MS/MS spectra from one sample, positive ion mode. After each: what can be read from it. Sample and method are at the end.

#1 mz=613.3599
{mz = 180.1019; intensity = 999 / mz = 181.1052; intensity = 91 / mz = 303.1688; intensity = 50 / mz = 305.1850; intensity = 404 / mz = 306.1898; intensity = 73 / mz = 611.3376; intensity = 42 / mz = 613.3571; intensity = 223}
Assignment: Likely formula C33H48N4O7 ([M+H]+, ion C33H49N4O7+). Class: Tetrapyrroles and derivatives. tR 4.2 min.
Fragment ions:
- m/z 613.3571 precursor
- m/z 305.1850 C17H25N2O3+
- m/z 303.1688 C17H23N2O3+
- m/z 180.1019 C10H14NO2+

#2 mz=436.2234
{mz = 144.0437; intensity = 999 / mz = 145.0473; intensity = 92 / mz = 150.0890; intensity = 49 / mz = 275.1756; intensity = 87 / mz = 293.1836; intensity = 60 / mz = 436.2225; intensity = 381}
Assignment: Tentative composition C25H30N3O4+. This scan alone may not settle the call. tR 4.3 min.
Fragment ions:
- m/z 436.2225 precursor
- m/z 275.1756 C16H23N2O2+
- m/z 144.0437 C9H6NO+

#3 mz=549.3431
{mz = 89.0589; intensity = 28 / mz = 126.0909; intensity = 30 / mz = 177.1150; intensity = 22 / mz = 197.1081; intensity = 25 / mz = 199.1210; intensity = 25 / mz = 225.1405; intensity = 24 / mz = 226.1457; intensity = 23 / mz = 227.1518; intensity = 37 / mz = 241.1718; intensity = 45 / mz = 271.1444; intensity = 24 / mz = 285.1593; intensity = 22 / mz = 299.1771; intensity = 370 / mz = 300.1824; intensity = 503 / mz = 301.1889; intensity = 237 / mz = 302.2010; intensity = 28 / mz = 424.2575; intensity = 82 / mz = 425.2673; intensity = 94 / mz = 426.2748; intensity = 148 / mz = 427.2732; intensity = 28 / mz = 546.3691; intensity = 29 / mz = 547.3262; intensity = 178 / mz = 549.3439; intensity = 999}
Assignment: Fragments with one fitting formula: 126.0909 C7H12NO+, 89.0589 C4H9O2+. tR 4.4 min.

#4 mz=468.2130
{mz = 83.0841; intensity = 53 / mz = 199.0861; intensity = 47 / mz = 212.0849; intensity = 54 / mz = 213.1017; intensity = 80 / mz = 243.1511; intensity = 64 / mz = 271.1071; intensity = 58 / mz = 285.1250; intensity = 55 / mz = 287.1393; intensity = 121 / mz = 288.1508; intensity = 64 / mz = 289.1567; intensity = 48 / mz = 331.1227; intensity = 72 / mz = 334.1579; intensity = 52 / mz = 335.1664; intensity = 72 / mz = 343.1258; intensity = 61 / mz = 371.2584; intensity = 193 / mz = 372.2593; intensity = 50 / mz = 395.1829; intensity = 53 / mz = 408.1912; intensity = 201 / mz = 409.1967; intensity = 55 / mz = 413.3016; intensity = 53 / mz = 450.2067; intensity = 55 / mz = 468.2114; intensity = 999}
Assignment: Tentative composition C25H30N3O6+. tR 4.3 min.

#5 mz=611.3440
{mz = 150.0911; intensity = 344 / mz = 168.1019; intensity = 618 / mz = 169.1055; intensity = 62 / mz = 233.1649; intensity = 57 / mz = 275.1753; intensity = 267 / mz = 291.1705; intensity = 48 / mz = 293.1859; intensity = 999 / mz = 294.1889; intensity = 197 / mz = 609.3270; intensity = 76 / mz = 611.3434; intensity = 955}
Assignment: Likely formula C33H46N4O7 ([M+H]+, ion C33H47N4O7+). Class: Tetrapyrroles and derivatives. This scan alone may not settle the call. tR 4.4 min.
Fragment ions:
- m/z 611.3434 precursor
- m/z 293.1859 C16H25N2O3+
- m/z 291.1705 C16H23N2O3+
- m/z 275.1753 C16H23N2O2+
- m/z 233.1649 C14H21N2O+
- m/z 168.1019 C9H14NO2+
- m/z 150.0911 C9H12NO+

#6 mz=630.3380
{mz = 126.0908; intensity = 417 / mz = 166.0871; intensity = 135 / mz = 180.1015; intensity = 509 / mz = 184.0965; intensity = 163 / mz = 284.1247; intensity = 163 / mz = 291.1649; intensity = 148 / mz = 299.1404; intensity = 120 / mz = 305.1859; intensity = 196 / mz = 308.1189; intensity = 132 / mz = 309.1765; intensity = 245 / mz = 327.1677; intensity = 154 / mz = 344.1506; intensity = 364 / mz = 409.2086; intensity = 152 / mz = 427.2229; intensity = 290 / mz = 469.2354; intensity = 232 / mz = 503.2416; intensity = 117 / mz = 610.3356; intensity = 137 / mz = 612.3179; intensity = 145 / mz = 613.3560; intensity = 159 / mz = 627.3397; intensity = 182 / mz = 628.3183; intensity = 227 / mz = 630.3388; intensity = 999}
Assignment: Not annotated. tR 4.2 min.

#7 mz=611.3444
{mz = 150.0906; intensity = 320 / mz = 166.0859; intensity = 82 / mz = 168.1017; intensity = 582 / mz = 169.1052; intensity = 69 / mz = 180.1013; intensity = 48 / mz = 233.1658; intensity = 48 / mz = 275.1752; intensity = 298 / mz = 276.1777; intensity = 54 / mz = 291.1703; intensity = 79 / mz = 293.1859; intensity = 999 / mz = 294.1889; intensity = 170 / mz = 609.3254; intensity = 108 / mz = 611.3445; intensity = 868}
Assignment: Likely formula C33H46N4O7 ([M+H]+, ion C33H47N4O7+). Class: Tetrapyrroles and derivatives. tR 4.4 min.
Fragment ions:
- m/z 611.3445 precursor
- m/z 293.1859 C16H25N2O3+
- m/z 291.1703 C16H23N2O3+
- m/z 275.1752 C16H23N2O2+
- m/z 180.1013 C10H14NO2+
- m/z 168.1017 C9H14NO2+
- m/z 166.0859 C9H12NO2+
- m/z 150.0906 C9H12NO+

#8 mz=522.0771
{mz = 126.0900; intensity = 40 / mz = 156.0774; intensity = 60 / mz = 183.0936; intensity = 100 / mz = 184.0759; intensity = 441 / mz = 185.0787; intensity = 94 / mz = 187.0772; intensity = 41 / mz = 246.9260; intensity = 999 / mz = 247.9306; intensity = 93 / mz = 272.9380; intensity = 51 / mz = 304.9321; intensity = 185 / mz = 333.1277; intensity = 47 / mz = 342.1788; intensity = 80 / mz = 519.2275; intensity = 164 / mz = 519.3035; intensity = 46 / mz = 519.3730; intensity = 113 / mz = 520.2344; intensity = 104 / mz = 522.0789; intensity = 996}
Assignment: No confident match or formula. tR 4.3 min.

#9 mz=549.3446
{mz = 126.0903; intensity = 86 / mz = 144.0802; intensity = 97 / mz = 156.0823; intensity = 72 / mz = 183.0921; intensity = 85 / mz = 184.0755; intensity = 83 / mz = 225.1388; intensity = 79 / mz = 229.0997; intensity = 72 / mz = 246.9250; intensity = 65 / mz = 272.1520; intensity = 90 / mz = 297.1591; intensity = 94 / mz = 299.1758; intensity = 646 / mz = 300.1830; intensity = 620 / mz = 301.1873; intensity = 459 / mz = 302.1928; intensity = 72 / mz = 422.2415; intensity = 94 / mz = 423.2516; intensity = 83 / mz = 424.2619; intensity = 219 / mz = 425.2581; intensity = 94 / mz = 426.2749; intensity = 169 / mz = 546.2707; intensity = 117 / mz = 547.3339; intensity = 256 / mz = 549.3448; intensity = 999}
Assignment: Fragments with one fitting formula: 144.0802 C10H10N+. tR 4.3 min.

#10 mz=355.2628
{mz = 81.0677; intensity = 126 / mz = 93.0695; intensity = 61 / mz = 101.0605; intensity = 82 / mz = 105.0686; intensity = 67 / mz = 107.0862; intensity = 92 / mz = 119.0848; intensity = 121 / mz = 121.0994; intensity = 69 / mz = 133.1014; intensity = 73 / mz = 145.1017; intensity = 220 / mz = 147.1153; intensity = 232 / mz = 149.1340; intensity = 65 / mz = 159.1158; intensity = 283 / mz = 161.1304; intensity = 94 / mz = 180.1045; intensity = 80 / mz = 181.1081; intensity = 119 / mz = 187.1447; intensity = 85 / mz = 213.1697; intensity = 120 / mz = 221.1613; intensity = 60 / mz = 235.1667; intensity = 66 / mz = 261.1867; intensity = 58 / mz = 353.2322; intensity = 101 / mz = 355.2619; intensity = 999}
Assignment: The ion is C24H35O2+. tR 4.3 min.

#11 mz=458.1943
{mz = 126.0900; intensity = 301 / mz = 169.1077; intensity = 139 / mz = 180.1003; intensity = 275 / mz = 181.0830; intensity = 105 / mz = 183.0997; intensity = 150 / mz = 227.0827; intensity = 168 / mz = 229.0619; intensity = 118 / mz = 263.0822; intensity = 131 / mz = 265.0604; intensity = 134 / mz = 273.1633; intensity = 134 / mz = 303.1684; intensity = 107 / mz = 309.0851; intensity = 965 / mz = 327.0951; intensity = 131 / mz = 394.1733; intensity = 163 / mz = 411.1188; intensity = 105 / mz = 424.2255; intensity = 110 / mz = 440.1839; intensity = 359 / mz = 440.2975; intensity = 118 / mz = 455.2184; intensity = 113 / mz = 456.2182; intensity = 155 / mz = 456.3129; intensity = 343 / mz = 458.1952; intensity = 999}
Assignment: Losses from the precursor: H2O to 440.1839. Fragments with one fitting formula: 169.1077 C7H13N4O+. tR 4.3 min.

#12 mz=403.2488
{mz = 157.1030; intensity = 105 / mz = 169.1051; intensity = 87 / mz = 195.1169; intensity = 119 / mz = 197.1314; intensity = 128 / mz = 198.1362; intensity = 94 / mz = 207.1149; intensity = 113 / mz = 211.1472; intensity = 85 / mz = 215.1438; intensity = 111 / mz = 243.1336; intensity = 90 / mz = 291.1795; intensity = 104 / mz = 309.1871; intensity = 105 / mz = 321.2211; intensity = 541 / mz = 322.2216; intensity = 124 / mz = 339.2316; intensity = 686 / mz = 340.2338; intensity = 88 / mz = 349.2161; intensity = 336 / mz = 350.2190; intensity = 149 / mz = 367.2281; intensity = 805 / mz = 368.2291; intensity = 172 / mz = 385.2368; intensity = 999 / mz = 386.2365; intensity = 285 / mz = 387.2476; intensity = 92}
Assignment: Tentative composition C24H35O5+. This scan alone may not settle the call. tR 4.4 min.
Fragment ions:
- m/z 385.2368 C24H33O4+ (loss of H2O)
- m/z 349.2161 C24H29O2+ (loss of 3 H2O)
- m/z 339.2316 C23H31O2+ (loss of CH2O2 + H2O)
- m/z 321.2211 C23H29O+ (loss of CH6O4)
- m/z 211.1472 C16H19+
- m/z 197.1314 C15H17+
- m/z 195.1169 C15H15+

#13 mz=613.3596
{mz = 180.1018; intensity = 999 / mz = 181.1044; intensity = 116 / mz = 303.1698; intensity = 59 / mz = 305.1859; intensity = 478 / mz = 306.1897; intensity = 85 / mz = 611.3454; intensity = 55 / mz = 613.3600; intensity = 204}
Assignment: Likely formula C33H48N4O7 ([M+H]+, ion C33H49N4O7+). Class: Tetrapyrroles and derivatives. tR 4.2 min.
Fragment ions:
- m/z 613.3600 precursor
- m/z 305.1859 C17H25N2O3+
- m/z 303.1698 C17H23N2O3+
- m/z 180.1018 C10H14NO2+

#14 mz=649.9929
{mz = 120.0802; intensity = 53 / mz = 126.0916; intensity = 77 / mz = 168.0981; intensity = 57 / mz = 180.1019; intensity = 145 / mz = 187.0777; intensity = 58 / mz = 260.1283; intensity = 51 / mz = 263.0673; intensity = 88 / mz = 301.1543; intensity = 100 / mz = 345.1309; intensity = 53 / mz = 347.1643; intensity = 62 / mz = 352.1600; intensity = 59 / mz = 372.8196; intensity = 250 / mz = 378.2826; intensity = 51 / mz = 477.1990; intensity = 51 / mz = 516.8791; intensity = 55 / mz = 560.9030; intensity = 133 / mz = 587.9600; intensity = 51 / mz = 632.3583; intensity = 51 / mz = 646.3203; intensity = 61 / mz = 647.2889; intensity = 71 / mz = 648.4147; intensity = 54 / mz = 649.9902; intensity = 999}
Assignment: Fragments with one fitting formula: 126.0916 C7H12NO+, 120.0802 C8H10N+. tR 4.3 min.

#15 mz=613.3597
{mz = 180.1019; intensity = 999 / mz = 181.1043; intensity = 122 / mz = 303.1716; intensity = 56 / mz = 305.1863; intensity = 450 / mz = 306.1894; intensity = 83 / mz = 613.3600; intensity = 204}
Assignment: Likely formula C33H48N4O7 ([M+H]+, ion C33H49N4O7+). Class: Tetrapyrroles and derivatives. tR 4.2 min.
Fragment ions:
- m/z 613.3600 precursor
- m/z 305.1863 C17H25N2O3+
- m/z 180.1019 C10H14NO2+

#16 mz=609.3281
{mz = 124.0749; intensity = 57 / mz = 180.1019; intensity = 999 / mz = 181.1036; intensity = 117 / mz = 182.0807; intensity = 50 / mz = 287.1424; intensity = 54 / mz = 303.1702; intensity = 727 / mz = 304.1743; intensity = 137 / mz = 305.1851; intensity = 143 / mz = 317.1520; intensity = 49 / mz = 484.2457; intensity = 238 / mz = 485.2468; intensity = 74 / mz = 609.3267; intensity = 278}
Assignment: Likely formula C33H44N4O7 ([M+H]+, ion C33H45N4O7+). Class: Tetrapyrroles and derivatives. tR 4.2 min.
Fragment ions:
- m/z 609.3267 precursor
- m/z 484.2457 C31H34NO4+
- m/z 317.1520 C22H21O2+
- m/z 305.1851 C17H25N2O3+
- m/z 303.1702 C17H23N2O3+
- m/z 287.1424 C21H19O+
- m/z 182.0807 C9H12NO3+
- m/z 180.1019 C10H14NO2+
- m/z 124.0749 C7H10NO+
Candidates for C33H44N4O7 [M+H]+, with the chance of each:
- CCC1=C(C)C(Cc2[nH]c(Cc3[nH]c(CC4NC(=O)C(C)=C4CCO)c(C)c3CCC(=O)O)c(CCC(=O)O)c2C)NC1=O 0.30
- CC=C1C(=O)NC(Cc2[nH]c(Cc3[nH]c(=CC4NC(=O)C(C)C4CC)c(=CO)c3CCC(=O)O)c(CCC(=O)O)c2C)C1C 0.04
- CCC1C(=O)NC(Cc2[nH]c(Cc3[nH]c(C=C4NC(=O)C(C)C4CC)c(C)c3CCC(=O)O)c(CCC(=O)O)c2C)C1=CO 0.04
- other 0.62

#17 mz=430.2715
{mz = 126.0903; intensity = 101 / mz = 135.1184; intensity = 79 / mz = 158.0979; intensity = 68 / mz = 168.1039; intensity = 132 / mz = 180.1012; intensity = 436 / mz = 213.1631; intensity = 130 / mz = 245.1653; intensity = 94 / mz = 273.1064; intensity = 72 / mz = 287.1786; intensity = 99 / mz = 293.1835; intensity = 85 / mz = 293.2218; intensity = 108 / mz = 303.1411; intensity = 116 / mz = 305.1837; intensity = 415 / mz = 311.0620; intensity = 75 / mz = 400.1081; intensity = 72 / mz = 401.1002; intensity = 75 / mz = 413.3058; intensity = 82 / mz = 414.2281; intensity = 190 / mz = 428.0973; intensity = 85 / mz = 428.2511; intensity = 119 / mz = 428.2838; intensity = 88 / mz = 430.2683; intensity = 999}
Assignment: Tentative composition C24H36N3O4+. Another ion of the same compound would help confirm this. tR 4.2 min.

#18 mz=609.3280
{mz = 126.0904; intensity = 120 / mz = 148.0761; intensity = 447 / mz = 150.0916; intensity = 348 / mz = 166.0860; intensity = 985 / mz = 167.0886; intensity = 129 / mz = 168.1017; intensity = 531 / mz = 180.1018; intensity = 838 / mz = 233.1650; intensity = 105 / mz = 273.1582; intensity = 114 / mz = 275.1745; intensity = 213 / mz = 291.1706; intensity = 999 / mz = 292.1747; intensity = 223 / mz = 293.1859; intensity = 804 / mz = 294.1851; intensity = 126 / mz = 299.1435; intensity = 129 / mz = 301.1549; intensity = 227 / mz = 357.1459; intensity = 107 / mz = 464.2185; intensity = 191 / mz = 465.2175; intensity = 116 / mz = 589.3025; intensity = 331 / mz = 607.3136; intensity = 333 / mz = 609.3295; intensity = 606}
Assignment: Likely formula C33H44N4O7 ([M+H]+, ion C33H45N4O7+). tR 4.4 min.
Fragment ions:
- m/z 609.3295 precursor
- m/z 465.2175 C30H29N2O3+
- m/z 301.1549 C17H21N2O3+
- m/z 299.1435 C22H19O+
- m/z 294.1851 C20H24NO+
- m/z 293.1859 C16H25N2O3+
- m/z 291.1706 C16H23N2O3+
- m/z 275.1745 C16H23N2O2+
- m/z 273.1582 C16H21N2O2+
- m/z 233.1650 C14H21N2O+
- m/z 180.1018 C10H14NO2+
- m/z 168.1017 C9H14NO2+
- m/z 166.0860 C9H12NO2+
- m/z 150.0916 C9H12NO+
- m/z 148.0761 C9H10NO+
- m/z 126.0904 C7H12NO+

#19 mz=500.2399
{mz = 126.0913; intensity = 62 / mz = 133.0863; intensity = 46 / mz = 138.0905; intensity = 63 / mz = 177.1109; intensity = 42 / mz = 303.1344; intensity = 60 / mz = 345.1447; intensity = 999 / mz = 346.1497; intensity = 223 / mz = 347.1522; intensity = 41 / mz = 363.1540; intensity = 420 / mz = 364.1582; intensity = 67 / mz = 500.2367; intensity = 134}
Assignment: Tentative composition C26H34N3O7+. tR 4.2 min.
Fragment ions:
- m/z 500.2367 precursor
- m/z 363.1540 C18H23N2O6+
- m/z 345.1447 C18H21N2O5+
- m/z 303.1344 C16H19N2O4+
- m/z 138.0905 C8H12NO+
- m/z 126.0913 C7H12NO+

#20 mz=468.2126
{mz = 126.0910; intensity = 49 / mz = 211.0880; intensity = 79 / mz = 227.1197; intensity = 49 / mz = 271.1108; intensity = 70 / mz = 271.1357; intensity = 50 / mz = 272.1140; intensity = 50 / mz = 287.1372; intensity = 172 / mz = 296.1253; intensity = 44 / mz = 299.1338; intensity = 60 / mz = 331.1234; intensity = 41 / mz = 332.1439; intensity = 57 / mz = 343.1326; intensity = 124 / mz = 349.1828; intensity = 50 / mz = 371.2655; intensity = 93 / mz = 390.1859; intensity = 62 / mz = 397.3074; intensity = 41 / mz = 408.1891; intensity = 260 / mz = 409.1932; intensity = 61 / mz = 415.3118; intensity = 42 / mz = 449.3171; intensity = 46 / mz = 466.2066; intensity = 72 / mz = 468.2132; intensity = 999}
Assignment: Tentative composition C25H30N3O6+. tR 4.3 min.
Fragment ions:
- m/z 408.1891 C23H26N3O4+ (loss of C2H4O2)
- m/z 343.1326 C23H19O3+
- m/z 296.1253 C15H20O6+•
- m/z 287.1372 C16H19N2O3+
- m/z 272.1140 C15H16N2O3+•
- m/z 271.1357 C20H17N+•
- m/z 271.1108 C20H15O+
- m/z 126.0910 C7H12NO+

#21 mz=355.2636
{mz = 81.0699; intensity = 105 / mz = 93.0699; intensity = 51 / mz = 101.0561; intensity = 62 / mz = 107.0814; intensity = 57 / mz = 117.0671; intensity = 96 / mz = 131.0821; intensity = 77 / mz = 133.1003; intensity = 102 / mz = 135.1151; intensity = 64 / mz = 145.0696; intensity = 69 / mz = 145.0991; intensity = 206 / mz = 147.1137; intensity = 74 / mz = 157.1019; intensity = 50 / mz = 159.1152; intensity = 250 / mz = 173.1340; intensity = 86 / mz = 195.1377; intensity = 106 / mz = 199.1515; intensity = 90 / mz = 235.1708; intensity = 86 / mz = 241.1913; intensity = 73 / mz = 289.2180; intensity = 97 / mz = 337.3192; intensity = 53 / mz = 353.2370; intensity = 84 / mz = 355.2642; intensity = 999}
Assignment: Tentative composition C24H35O2+. tR 4.3 min.

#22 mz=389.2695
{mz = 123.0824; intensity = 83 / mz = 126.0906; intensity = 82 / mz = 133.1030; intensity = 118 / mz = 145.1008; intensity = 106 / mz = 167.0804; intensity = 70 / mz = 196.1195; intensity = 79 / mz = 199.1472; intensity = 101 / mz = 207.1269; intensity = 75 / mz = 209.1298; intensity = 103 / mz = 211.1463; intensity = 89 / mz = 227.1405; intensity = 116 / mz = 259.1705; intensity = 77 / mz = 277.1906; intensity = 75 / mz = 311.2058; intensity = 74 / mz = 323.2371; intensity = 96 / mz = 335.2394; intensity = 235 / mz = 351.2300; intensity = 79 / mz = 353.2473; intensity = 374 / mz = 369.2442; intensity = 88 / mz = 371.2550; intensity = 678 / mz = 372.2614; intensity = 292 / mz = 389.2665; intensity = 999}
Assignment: The ion is C24H37O4+. May be an in-source fragment. tR 4.3 min.

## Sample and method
Sample origin: Homo sapiens
MS platform: maXis impact HD
Study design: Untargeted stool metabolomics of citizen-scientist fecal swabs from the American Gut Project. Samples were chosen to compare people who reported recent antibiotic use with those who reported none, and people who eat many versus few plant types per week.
Extract: 90% ethanol-water
Material: stool (fecal swab)
Method: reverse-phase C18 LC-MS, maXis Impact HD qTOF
Dataset: American Gut Phase 1 - Metabolomics
Tags: human, stool, fecal, metabolome
